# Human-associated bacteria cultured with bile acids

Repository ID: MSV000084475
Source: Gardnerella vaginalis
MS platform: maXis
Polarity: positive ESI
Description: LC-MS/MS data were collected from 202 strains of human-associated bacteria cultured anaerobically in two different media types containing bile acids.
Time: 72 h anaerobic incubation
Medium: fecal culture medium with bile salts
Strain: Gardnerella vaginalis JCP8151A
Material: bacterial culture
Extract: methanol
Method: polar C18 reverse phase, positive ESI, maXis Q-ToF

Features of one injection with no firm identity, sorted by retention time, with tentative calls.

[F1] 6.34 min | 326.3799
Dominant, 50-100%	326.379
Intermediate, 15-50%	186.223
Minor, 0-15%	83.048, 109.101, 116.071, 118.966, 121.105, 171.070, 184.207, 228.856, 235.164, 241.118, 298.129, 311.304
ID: Ion formula C22H48N+; adduct and structure open. A better scan would help confirm this.

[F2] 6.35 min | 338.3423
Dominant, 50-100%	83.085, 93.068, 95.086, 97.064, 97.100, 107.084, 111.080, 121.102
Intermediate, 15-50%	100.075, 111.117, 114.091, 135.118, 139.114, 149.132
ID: Tentatively the lipid FA 22:1 amide (C22H43NO, [M+H]+). Confidence 0.51.
Peaks: m/z 149.132 C11H17+ (loss of C11H27NO); m/z 121.102 C9H13+; m/z 114.091 C6H12NO+; m/z 111.117 C8H15+; m/z 111.080 C7H11O+; m/z 100.075 C5H10NO+; m/z 97.100 C7H13+; m/z 97.064 C6H9O+; m/z 95.086 C7H11+; m/z 83.085 C6H11+

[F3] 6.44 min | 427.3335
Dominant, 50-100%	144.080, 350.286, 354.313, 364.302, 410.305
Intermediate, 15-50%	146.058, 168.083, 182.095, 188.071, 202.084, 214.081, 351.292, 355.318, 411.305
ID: Best ion formula, uncertain: C27H43N2O2+. A better scan would help confirm this. Confidence 0.83.
Peaks: m/z 410.305 C27H40NO2+ (loss of NH3); m/z 354.313 C25H40N+ (loss of C2H3NO2); m/z 188.071 C11H10NO2+; m/z 182.095 C13H12N+; m/z 144.080 C10H10N+

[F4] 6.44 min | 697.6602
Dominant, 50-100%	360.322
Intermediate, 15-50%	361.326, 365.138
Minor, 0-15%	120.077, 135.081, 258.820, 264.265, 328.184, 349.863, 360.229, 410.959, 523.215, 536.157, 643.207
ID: Ion formula C44H86N2NaO2+; adduct and structure open. A better scan would help confirm this. Confidence 0.93.
Peaks: m/z 360.322 C22H43NNaO+; m/z 264.265 C16H35NNa+; m/z 120.077 C6H11NNa+

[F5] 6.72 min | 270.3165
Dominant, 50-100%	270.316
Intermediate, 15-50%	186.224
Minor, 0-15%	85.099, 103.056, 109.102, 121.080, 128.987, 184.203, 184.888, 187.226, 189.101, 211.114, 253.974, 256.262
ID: Ion formula C18H40N+; adduct and structure open. A better scan would help confirm this.

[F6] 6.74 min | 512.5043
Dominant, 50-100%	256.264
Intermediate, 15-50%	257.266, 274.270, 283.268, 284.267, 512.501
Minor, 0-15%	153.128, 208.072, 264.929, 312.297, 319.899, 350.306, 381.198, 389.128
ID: Best ion formula, uncertain: C32H66NO3+. Some main peaks are unassigned, so the spectrum may be mixed.

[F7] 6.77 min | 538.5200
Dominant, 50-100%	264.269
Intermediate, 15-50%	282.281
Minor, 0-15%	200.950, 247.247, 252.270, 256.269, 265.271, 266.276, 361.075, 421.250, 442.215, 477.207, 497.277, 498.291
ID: Tentatively the lipid Cer 34:1;O2 (C34H67NO3, [M+H]+). Confidence 0.58.
Peaks: m/z 264.269 C18H34N+

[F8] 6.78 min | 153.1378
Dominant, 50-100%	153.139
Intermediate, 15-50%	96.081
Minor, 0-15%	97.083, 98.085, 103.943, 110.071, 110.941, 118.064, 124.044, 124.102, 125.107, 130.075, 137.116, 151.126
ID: Ion formula C9H17N2+; adduct and structure open. A better scan would help confirm this. Confidence 0.96.
Peaks: m/z 153.139 C9H17N2+ precursor; m/z 125.107 C7H13N2+ (loss of C2H4); m/z 96.081 C6H10N+ (loss of C3H7N)

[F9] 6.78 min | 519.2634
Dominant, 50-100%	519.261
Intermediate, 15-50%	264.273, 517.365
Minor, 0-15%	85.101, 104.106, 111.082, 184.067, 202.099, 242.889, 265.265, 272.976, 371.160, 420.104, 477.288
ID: Small ions: 104.106 C5H14NO+, 85.101 C6H13+. Commonly read as 104.106 (choline), though other structures fit.

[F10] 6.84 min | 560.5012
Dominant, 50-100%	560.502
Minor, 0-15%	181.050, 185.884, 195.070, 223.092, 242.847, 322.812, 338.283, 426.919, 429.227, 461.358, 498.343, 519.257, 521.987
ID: Ion formula C34H67NNaO3+; adduct and structure open. This ion alone may not settle the call.

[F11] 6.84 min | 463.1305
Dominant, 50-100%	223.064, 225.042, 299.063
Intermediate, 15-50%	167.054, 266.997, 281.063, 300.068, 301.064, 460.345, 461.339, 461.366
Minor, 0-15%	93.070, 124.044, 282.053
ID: Ion formula C23H22F3N2O3S+; adduct and structure open. A better scan would help confirm this. Confidence 0.98.
Peaks: m/z 93.070 C7H9+

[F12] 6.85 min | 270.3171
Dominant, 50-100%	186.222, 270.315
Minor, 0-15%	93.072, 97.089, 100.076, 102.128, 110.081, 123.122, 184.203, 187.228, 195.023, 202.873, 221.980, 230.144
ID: Ion formula C18H40N+; adduct and structure open. Likely class: Organonitrogen compounds. A better scan would help confirm this. Confidence 0.93.
Peaks: m/z 270.315 C18H40N+ precursor; m/z 186.222 C12H28N+ (loss of C6H12); m/z 102.128 C6H16N+ (loss of C12H24)

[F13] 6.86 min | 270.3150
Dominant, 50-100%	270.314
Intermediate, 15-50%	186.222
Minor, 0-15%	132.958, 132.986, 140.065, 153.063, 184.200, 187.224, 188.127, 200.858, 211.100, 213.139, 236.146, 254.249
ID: Ion formula C18H40N+; adduct and structure open. Likely class: Organonitrogen compounds. A better scan would help confirm this. Confidence 0.98.
Peaks: m/z 270.314 C18H40N+ precursor; m/z 186.222 C12H28N+ (loss of C6H12)

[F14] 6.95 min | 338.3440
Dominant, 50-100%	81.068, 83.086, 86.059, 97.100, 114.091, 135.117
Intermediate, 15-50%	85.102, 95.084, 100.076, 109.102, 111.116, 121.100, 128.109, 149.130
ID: Likely formula C22H43NO ([M+H]+, ion C22H44NO+).
